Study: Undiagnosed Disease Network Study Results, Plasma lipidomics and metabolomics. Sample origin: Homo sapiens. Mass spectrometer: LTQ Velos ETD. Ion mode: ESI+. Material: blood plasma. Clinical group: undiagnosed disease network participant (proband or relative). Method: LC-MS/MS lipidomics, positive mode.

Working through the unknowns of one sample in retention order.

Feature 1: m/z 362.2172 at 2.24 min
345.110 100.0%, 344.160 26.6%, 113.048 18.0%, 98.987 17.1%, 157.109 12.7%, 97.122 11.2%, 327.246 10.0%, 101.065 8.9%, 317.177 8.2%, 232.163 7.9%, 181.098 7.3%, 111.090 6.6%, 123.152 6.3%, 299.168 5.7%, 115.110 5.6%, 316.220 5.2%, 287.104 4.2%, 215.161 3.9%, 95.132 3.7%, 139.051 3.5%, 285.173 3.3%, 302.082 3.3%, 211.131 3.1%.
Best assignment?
Ion formula C17H32NO7+; adduct and structure open. This scan alone may not settle the call. Some main peaks are unassigned, so the spectrum may be mixed.

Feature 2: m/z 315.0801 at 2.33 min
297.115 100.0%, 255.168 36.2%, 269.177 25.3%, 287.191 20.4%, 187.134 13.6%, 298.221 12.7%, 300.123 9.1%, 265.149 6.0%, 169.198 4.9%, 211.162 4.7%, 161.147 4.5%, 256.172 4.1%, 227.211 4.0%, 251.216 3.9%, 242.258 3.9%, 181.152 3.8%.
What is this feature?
Best ion formula, uncertain: C10H16N2NaO8+. This ion alone may not settle the call.

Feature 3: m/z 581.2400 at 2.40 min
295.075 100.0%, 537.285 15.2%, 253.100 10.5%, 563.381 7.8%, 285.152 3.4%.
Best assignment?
Best ion formula, uncertain: C33H33N4O6+. Class: Tetrapyrroles and derivatives. This scan alone may not settle the call.
Peak assignments: 295.075 = C21H11O2+

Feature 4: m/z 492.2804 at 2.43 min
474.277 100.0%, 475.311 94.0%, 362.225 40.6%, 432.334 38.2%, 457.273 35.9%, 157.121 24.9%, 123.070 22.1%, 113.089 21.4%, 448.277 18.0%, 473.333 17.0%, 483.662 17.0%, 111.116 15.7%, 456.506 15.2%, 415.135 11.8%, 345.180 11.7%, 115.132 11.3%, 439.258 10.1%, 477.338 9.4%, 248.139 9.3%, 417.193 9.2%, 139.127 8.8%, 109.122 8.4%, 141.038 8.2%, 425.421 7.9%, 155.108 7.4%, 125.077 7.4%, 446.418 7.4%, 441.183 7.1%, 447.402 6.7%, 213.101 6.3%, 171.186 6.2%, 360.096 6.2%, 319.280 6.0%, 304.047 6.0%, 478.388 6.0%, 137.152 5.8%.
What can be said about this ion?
Ion formula C23H42NO10+; adduct and structure open. This scan alone may not settle the call.

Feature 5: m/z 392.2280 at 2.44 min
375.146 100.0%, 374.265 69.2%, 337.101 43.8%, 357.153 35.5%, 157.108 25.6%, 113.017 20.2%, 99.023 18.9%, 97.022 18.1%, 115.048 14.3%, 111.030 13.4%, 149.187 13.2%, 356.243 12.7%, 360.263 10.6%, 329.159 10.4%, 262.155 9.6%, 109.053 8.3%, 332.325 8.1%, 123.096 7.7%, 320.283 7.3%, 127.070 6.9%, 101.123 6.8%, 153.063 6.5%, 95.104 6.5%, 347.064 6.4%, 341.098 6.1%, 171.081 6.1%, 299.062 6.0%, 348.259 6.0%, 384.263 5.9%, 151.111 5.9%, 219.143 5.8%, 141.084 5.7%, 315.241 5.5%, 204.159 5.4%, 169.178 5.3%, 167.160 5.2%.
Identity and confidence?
Best ion formula, uncertain: C18H34NO8+. This scan alone may not settle the call. Some main peaks are unassigned, so the spectrum may be mixed.

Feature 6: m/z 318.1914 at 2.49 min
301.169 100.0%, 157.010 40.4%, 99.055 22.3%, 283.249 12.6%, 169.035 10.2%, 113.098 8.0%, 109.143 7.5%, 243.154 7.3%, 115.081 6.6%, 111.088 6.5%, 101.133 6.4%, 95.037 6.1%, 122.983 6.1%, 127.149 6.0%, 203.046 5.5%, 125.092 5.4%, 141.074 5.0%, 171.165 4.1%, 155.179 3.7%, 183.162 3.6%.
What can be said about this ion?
Ion formula C15H28NO6+; adduct and structure open. This scan alone may not settle the call.

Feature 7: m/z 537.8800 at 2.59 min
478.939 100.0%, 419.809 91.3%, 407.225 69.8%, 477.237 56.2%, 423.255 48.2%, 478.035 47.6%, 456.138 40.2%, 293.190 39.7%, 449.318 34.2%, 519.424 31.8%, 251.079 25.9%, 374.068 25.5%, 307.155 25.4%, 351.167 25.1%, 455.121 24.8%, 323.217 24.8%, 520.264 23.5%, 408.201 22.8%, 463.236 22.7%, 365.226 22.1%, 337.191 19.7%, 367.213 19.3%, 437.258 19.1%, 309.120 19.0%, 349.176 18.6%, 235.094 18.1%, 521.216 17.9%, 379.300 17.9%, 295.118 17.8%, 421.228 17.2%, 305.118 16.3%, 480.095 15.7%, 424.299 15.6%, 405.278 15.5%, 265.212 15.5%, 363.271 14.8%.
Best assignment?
Likely inorganic or metal-containing ion. This scan alone may not settle the call.

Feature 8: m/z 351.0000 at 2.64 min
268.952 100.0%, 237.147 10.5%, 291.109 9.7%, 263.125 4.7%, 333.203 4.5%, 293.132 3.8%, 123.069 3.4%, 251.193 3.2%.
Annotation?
Probably not a sample metabolite as such: salt cluster ion, C8H12O8Na5+. This scan alone may not settle the call.
